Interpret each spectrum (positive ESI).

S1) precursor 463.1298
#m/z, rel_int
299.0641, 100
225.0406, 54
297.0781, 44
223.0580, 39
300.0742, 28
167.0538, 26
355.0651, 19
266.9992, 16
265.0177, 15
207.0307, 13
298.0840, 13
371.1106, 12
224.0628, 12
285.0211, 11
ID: Best ion formula, uncertain: C23H22F3N2O3S+. Elutes at 552 s.
Peak assignments: 371.1106 C21H20FO3S+ | 355.0651 C19H10F3N2O2+ | 167.0538 C6H12FO2S+

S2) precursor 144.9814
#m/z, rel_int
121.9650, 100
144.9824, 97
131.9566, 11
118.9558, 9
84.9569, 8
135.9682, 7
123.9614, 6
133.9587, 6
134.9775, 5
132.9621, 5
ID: Best ion formula, uncertain: C2H7ClO3P+. A better scan would help confirm this. Much of the strong signal is not assigned to this ion. Elutes at 628 s.

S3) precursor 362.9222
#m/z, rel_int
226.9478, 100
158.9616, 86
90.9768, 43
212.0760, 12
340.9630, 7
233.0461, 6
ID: Likely inorganic or metal-containing ion. Elutes at 875 s.

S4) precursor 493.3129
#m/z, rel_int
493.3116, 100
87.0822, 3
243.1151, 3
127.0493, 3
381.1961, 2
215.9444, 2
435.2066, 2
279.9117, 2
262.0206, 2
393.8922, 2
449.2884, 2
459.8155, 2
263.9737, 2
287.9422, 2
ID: Ion formula C26H46NaO7+; adduct and structure open. Another ion of the same compound would help confirm this. Elutes at 453 s.

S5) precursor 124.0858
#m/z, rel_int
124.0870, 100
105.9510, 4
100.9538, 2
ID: Ion formula C6H10N3+; adduct and structure open. A better scan would help confirm this. Elutes at 723 s.

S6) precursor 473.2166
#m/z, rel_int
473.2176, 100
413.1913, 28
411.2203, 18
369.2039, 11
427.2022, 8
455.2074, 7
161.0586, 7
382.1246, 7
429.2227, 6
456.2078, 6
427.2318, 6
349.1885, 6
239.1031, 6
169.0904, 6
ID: Best ion formula, uncertain: C26H33O8+. Elutes at 281 s.

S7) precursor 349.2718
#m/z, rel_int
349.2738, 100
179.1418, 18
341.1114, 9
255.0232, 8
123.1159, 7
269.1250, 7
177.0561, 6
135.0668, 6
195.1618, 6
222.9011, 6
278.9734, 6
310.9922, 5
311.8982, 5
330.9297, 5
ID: Ion formula C22H37O3+; adduct and structure open. A better scan would help confirm this. Elutes at 499 s.

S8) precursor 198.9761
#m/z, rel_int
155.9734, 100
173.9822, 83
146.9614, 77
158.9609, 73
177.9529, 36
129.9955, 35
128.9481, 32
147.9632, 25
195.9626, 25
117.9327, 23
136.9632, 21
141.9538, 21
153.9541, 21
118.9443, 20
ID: Mass differences fit CH3NO to 153.9541. No confident formula. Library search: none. Elutes at 900 s.

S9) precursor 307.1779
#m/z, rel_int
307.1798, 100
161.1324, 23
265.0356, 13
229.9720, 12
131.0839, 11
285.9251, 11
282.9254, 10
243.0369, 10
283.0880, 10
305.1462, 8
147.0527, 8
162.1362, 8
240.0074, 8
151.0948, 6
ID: Best ion formula, uncertain: C20H23N2O+. Elutes at 495 s.

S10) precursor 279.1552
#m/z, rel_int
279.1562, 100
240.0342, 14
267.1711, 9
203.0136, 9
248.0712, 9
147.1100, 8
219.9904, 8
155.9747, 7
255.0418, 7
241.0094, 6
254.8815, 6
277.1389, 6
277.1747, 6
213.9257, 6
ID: Best ion formula, uncertain: C14H24NaO4+. Another ion of the same compound would help confirm this. Elutes at 298 s.

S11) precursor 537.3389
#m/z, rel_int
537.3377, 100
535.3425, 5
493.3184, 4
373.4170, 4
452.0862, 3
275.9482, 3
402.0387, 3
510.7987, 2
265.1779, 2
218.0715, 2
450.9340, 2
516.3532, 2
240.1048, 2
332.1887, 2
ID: Best ion formula, uncertain: C28H50NaO8+. Another ion of the same compound would help confirm this. Elutes at 453 s.

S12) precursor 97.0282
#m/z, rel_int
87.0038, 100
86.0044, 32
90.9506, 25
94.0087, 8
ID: Best ion formula, uncertain: C5H5O2+. A better scan would help confirm this. Much of the strong signal is not assigned to this ion. Elutes at 891 s.

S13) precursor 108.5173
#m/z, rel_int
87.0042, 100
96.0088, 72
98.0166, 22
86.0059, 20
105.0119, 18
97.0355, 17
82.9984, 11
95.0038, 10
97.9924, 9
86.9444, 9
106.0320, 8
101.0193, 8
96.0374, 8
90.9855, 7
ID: Likely inorganic or metal-containing ion. A better scan would help confirm this. Elutes at 890 s.

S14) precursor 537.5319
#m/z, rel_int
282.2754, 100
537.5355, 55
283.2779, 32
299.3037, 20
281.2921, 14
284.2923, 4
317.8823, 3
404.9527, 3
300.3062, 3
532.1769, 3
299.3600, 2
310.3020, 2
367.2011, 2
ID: Tentatively N-[2-(hexadecanoylamino)ethyl]hexadecanamide, CCCCCCCCCCCCCCCC(=O)NCCNC(=O)CCCCCCCCCCCCCCC or a related isomer (C34H68N2O2, [M+H]+). Likely class: Fatty Acyls. A better scan would help confirm this. Elutes at 855 s.
Peak assignments: 537.5355 C34H69N2O2+ precursor | 299.3037 C18H39N2O+ | 284.2923 C18H38NO+ | 282.2754 C18H36NO+ | 281.2921 C18H37N2+
Chance of each structure for C34H68N2O2 [M+H]+: 0.59 N-[2-(hexadecanoylamino)ethyl]hexadecanamide, CCCCCCCCCCCCCCCC(=O)NCCNC(=O)CCCCCCCCCCCCCCC | 0.41 none of these

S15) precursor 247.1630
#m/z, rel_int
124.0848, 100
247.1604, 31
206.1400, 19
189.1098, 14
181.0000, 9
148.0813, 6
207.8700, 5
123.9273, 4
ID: Best ion formula, uncertain: C11H23N2O4+. A better scan would help confirm this. Elutes at 879 s.

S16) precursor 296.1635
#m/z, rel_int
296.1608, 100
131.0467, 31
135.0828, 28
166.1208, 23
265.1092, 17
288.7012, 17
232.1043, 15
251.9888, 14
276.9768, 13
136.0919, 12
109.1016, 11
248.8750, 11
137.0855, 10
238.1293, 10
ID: Best ion formula, uncertain: C19H22NO2+. A better scan would help confirm this. Elutes at 345 s.

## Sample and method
Sample origin: Citrus sinensis
Mass spectrometer: maXis 4G
Study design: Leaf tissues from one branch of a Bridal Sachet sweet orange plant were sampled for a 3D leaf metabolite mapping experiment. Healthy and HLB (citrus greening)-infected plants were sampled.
Material: leaf
Extract: ethanol (100%)
Dataset: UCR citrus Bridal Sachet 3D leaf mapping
